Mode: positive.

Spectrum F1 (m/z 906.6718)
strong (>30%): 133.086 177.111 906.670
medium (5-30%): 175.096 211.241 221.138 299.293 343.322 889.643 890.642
Neutral losses: NH3 to 889.643. Main product ions: 889.643 C45H93O16+, 221.138 C10H21O5+, 177.111 C8H17O4+, 133.086 C6H13O3+. [M+NH4]+ of C45H92O16; a weak lead is CCCCCCCCCCCCCCCOCCOCCOCCOCCOCCOCCOCCOCCOCCOCCOCCOCCOCCOCCOCCO or something close to it. Likely class: Organooxygen compounds. Eluted at 604 s.

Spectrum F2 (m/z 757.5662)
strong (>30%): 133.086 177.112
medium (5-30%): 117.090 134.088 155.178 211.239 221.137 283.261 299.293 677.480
Peaks explained: 677.480 C36H69O11+, 299.293 C19H39O2+, 283.261 C18H35O2+, 177.112 C8H17O4+, 133.086 C6H13O3+, 117.090 C6H13O2+. C39H81O13+; most likely C39H80O13 as [M+H]+. No structure assigned. Eluted at 610 s.
Candidates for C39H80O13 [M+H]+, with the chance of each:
CCCCCCCCCCCCCCCOCCOCCOCCOCCOCCOCCOCCOCCOCCOCCOCCOCCO, p=0.20
not listed, p=0.80

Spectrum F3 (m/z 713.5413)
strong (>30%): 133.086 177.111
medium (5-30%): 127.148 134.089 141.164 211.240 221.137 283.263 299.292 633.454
Assigned ions: 177.111 C8H17O4+, 133.086 C6H13O3+. C37H77O12+; most likely C37H76O12 as [M+H]+. No structure assigned. Likely class: Organooxygen compounds. Eluted at 612 s.
Candidates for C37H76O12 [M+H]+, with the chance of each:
CCCCCCCCCCCCCCCOCCOCCOCCOCCOCCOCCOCCOCCOCCOCCOCCO, p=0.43
not listed, p=0.57

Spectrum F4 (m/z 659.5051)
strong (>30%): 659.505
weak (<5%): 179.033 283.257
Ion formula probably C39H72KO5+. Another ion of the same compound would help confirm this. Eluted at 683 s.

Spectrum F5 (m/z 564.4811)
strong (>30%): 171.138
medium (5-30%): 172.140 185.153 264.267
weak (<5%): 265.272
Ranked ion formulas (unconfirmed): C38H62NO2+ (72% of fragment height). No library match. Eluted at 722 s.

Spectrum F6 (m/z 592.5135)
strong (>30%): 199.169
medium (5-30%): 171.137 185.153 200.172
Ranked ion formulas (unconfirmed): C33H70NO7+ (74% of fragment height). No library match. Eluted at 757 s.

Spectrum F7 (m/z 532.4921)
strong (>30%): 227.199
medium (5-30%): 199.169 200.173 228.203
Ranked ion formulas (unconfirmed): C31H66NO5+ (71% of fragment height). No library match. Eluted at 810 s.

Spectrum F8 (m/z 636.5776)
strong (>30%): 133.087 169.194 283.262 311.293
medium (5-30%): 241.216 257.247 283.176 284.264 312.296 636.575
By mass alone: 169.194 C12H25+. Formula: undetermined. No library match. Eluted at 811 s.

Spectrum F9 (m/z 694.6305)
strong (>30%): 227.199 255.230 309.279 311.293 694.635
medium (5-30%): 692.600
Main product ions: 311.293 C20H39O2+, 309.279 C20H37O2+, 255.230 C16H31O2+, 227.199 C14H27O2+. Ion formula probably C43H84NO5+. Eluted at 835 s.

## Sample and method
Organism listed for the study: Homo sapiens
Mass spectrometer: maXis
Material: child mattress dust
Health: no asthma
Data set: Mattress Dust
